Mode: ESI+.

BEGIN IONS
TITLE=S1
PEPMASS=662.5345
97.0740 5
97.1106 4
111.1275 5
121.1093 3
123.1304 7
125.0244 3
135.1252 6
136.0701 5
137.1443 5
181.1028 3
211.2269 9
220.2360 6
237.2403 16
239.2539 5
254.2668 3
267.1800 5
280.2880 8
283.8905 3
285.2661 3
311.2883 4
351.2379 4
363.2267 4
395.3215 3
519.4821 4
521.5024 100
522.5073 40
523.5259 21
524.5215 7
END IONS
Reads as inorganic or metal-containing ion. A better scan would help confirm this. Elutes at 1154 s.

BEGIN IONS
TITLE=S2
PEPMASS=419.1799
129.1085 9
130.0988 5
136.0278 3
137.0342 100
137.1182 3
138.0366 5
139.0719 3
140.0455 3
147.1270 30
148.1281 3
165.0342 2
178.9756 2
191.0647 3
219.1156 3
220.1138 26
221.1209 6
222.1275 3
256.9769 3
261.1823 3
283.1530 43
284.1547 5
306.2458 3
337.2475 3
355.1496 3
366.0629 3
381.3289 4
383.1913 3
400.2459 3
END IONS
Ranked ion formulas (unconfirmed): C22H25F2N2O4+ 0.89; C25H27N2O2S+ 0.09. If right, neutral C22H24F2N2O4, [M+H]+. If C22H25F2N2O4+: main product ions: 283.1530 C16H21F2O2+, 129.1085 C8H14F+. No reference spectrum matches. Elutes at 1138 s.

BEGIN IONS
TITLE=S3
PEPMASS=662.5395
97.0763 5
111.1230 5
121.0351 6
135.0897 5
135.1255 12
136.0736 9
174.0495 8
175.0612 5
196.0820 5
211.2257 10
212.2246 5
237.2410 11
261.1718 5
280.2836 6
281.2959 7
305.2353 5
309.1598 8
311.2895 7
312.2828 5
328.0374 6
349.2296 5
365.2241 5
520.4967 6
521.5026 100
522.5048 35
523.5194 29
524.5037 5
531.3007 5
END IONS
Reads as inorganic or metal-containing ion. A better scan would help confirm this. Elutes at 1145 s.

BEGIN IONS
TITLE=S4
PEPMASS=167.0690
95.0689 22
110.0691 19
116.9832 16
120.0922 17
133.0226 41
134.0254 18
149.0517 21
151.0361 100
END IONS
Ion formula probably C9H11O3+. Much of the strong signal is not assigned to this ion. Elutes at 1099 s.

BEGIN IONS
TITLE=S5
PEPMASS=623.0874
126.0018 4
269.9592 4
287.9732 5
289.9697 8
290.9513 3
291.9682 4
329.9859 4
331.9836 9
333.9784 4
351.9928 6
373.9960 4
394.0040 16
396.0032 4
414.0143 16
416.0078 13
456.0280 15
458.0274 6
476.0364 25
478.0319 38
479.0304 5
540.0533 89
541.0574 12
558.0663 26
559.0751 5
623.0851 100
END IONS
Ranked ion formulas (unconfirmed): C18H29N2O18P2+ 0.08. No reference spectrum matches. Elutes at 1126 s.

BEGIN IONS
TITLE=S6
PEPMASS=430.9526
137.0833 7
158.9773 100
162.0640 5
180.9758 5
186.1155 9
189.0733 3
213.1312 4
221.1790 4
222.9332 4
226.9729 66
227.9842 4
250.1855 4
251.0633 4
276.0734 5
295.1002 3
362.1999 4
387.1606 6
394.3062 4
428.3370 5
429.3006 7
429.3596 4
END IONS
Reads as inorganic or metal-containing ion. A better scan would help confirm this. Elutes at 1213 s.

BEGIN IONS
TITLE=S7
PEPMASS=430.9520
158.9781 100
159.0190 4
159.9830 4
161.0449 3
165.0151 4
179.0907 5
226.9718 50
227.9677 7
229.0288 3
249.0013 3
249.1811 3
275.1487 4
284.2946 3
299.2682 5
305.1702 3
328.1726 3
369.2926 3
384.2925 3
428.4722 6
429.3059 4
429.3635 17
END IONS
Reads as inorganic or metal-containing ion. A better scan would help confirm this. Elutes at 1215 s.

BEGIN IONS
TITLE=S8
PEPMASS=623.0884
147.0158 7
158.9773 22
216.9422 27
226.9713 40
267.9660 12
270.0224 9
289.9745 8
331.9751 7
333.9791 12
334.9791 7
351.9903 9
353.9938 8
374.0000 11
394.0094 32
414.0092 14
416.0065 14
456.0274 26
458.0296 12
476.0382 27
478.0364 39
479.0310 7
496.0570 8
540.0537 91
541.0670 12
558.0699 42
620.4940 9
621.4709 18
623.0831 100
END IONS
Ranked ion formulas (unconfirmed): C18H29N2O18P2+ 0.16. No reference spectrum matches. Elutes at 1210 s.

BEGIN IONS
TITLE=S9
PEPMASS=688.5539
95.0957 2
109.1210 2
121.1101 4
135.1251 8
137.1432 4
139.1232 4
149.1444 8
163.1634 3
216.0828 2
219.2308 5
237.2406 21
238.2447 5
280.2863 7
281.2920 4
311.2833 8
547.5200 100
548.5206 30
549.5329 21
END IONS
Reads as inorganic or metal-containing ion. Elutes at 1167 s.

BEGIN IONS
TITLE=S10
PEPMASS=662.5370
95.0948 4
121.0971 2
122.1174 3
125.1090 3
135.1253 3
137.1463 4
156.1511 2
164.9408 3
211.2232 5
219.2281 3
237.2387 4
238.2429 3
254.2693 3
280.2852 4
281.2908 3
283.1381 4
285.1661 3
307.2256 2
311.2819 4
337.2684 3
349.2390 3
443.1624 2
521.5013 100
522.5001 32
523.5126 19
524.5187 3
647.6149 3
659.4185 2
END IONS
Reads as inorganic or metal-containing ion. A better scan would help confirm this. Elutes at 1153 s.

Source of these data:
Source given for the study: Colostethus panamansis
Mass spectrometer: maXis
Extract: ethyl acetate
Setting: dorsal skin
Medium: R2A broth
Project: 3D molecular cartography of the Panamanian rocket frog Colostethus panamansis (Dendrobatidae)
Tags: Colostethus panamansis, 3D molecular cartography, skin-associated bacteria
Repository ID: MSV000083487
